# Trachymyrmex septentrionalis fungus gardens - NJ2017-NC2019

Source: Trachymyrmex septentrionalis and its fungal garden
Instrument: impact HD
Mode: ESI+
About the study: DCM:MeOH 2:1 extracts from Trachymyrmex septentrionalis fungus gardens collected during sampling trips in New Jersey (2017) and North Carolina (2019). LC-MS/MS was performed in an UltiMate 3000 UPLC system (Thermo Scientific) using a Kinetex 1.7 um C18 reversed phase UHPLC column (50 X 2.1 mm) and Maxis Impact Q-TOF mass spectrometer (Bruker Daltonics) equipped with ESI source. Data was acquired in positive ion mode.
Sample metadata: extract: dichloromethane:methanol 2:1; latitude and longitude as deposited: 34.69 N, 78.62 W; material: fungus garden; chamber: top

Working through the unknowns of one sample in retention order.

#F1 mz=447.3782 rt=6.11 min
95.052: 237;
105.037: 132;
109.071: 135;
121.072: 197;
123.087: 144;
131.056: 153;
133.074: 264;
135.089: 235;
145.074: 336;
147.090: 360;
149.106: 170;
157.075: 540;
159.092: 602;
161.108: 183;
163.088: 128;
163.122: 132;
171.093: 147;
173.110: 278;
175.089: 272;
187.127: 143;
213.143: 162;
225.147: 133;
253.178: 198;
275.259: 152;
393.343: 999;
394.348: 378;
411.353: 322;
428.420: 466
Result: Fragments with one fitting formula: 159.092 C10H11N2+. Possible markers: 159.092 (tryptophan immonium).

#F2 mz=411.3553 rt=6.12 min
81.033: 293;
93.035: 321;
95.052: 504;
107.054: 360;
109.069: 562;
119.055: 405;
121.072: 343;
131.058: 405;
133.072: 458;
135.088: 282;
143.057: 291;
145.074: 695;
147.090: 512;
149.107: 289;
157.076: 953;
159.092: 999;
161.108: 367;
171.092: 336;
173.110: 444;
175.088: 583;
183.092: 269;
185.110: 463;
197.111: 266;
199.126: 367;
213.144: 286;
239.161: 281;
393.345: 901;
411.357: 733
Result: Precursor loses H2O to 393.345. Fragments with one fitting formula: 161.108 C10H13N2+, 159.092 C10H11N2+, 157.076 C10H9N2+, 81.033 C5H5O+. Possible markers: 159.092 (tryptophan immonium).

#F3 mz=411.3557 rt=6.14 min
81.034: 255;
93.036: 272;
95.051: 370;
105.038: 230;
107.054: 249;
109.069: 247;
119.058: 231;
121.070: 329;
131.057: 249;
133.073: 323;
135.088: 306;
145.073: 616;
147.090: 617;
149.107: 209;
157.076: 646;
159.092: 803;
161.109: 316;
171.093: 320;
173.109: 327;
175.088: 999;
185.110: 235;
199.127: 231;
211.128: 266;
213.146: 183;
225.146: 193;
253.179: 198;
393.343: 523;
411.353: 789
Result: Fragments with one fitting formula: 159.092 C10H11N2+, 157.076 C10H9N2+, 81.034 C5H5O+. Possible markers: 159.092 (tryptophan immonium).

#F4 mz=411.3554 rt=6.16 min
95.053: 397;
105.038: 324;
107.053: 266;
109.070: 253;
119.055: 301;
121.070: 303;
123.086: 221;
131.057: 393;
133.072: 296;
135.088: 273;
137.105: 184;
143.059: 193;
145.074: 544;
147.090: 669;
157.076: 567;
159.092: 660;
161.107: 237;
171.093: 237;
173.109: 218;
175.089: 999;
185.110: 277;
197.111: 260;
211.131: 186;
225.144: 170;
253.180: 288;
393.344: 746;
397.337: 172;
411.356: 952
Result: Precursor loses H2O to 393.344. Fragments with one fitting formula: 159.092 C10H11N2+, 157.076 C10H9N2+. Possible markers: 159.092 (tryptophan immonium).

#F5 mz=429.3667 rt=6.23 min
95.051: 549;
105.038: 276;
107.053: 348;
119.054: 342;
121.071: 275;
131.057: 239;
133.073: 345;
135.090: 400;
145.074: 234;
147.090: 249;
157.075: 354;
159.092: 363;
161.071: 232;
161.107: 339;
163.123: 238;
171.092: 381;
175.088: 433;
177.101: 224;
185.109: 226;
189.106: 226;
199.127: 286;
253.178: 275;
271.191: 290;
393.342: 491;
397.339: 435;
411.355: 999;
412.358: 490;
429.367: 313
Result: Precursor loses H2O to 411.355, CH4O to 397.339. Fragments with one fitting formula: 163.123 C10H15N2+, 159.092 C10H11N2+. Possible markers: 159.092 (tryptophan immonium).

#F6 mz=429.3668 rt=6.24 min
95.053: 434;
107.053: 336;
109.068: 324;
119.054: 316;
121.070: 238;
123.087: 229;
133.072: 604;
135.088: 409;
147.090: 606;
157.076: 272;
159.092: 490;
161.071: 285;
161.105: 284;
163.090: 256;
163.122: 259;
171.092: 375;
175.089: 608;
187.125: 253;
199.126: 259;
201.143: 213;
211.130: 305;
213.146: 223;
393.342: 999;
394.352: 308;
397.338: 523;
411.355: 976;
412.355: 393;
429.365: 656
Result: Precursor loses H2O to 411.355. Fragments with one fitting formula: 159.092 C10H11N2+, 157.076 C10H9N2+. Possible markers: 159.092 (tryptophan immonium).

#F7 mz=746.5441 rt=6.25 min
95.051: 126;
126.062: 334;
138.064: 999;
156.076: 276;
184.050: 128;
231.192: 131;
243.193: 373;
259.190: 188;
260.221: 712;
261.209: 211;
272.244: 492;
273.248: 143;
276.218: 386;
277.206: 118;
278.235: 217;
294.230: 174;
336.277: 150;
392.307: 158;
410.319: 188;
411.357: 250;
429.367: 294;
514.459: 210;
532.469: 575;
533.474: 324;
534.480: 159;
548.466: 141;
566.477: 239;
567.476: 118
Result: Fragments with one fitting formula: 156.076 C6H10N3O2+.

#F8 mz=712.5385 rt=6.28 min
95.050: 76;
109.069: 124;
119.053: 109;
131.057: 130;
145.075: 98;
147.090: 71;
149.106: 65;
159.091: 79;
231.192: 177;
243.193: 342;
248.223: 87;
260.221: 999 "C14H30NO3+";
261.208: 331;
262.222: 74;
272.242: 162;
278.234: 376;
279.242: 71;
314.258: 91;
336.280: 84;
502.460: 60;
514.459: 315;
515.459: 129;
516.469: 100 "C38H60+•";
532.469: 342;
533.473: 141;
694.529: 64;
709.473: 63;
710.477: 77
Result: Likely the lipid HexCer 34:3;O3 (C40H73NO9, [M+H]+).

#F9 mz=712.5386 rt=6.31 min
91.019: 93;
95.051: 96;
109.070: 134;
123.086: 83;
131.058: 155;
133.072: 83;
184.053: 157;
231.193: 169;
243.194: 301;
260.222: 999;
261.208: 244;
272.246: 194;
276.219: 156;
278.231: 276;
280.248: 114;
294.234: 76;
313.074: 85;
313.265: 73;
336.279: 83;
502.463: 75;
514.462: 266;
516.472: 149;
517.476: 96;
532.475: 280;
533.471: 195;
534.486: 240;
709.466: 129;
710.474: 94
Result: Tentative composition C40H74NO9+. A better scan would help confirm this.

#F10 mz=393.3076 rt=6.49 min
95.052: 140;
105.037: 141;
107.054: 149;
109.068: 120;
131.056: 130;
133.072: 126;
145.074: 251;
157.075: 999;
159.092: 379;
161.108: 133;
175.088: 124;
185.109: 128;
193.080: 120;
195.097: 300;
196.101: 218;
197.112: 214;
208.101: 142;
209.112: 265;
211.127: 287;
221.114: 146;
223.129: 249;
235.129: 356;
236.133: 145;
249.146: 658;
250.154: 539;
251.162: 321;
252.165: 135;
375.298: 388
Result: Fragments with one fitting formula: 161.108 C10H13N2+, 159.092 C10H11N2+. Possible markers: 159.092 (tryptophan immonium).

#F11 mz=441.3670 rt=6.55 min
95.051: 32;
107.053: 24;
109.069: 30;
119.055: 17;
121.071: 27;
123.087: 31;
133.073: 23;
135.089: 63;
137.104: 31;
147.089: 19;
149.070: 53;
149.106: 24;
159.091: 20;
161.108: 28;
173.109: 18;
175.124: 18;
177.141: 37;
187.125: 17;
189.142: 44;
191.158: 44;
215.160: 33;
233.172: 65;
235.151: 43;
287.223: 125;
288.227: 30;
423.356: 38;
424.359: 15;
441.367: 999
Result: Precursor loses H2O to 423.356. Fragments with one fitting formula: 161.108 C10H13N2+.

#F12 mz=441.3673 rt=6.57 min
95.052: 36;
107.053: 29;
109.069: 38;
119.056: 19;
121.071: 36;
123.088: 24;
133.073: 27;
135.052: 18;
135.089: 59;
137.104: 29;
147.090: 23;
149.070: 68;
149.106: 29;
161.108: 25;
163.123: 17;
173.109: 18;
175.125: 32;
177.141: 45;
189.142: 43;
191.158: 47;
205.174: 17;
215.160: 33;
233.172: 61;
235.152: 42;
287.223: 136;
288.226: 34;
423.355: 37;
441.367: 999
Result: Precursor loses H2O to 423.355. Fragments with one fitting formula: 163.123 C10H15N2+.

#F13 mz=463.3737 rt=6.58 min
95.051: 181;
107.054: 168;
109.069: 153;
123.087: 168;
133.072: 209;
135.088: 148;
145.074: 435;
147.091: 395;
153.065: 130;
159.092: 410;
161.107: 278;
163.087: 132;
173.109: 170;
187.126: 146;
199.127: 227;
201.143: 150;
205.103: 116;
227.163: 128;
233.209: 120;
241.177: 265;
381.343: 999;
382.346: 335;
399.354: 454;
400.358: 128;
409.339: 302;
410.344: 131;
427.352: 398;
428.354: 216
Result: Precursor loses 2 H2O to 427.352. Fragments with one fitting formula: 161.107 C10H13N2+, 159.092 C10H11N2+. Possible markers: 159.092 (tryptophan immonium).

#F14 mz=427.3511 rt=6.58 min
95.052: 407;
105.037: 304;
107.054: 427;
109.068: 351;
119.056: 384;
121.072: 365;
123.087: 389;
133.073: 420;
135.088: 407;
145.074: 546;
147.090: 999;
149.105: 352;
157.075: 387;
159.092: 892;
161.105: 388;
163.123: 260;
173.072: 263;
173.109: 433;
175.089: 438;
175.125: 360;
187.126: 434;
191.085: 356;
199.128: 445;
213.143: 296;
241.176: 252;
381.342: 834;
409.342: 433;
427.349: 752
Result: Fragments with one fitting formula: 163.123 C10H15N2+, 159.092 C10H11N2+. Possible markers: 159.092 (tryptophan immonium).

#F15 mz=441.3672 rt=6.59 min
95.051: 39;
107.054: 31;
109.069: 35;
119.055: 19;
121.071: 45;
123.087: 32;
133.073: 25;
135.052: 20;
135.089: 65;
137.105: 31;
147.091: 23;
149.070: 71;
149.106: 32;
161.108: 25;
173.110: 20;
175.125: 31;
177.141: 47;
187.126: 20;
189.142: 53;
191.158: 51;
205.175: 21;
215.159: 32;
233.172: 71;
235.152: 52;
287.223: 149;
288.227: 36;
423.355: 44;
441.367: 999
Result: Precursor loses H2O to 423.355. Fragments with one fitting formula: 161.108 C10H13N2+.

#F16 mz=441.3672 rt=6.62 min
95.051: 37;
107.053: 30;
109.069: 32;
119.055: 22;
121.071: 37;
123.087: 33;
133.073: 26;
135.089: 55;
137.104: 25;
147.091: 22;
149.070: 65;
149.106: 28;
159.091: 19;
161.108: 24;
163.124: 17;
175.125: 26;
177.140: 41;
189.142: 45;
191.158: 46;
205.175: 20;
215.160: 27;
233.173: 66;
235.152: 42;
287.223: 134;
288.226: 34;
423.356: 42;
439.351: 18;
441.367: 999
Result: Precursor loses H2O to 423.356. Fragments with one fitting formula: 159.091 C10H11N2+.

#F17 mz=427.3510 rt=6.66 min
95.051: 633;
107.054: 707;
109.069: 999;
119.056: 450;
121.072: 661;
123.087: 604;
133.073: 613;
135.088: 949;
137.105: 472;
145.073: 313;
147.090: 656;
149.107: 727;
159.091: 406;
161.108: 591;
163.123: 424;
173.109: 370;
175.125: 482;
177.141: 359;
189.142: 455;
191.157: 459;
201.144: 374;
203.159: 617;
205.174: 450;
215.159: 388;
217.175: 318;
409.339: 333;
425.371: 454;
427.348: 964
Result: Precursor loses H2O to 409.339. Fragments with one fitting formula: 163.123 C10H15N2+, 149.107 C9H13N2+.

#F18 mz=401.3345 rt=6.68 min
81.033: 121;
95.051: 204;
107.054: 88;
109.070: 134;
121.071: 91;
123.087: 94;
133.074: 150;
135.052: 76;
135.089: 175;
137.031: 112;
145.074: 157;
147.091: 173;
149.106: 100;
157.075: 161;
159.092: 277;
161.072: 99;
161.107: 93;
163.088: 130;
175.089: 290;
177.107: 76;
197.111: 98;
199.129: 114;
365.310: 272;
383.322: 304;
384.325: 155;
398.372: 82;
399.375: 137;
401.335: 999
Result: Precursor loses H2O to 383.322. Fragments with one fitting formula: 161.107 C10H13N2+, 159.092 C10H11N2+. Possible markers: 159.092 (tryptophan immonium).

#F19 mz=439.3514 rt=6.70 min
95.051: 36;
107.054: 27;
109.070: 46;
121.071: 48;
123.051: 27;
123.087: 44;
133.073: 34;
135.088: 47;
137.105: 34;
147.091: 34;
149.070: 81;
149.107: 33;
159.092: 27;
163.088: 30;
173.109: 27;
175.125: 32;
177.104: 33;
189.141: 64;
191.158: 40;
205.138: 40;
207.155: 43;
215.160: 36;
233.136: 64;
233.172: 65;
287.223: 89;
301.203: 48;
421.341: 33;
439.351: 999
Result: Precursor loses H2O to 421.341. Fragments with one fitting formula: 159.092 C10H11N2+, 149.107 C9H13N2+. Possible markers: 159.092 (tryptophan immonium).
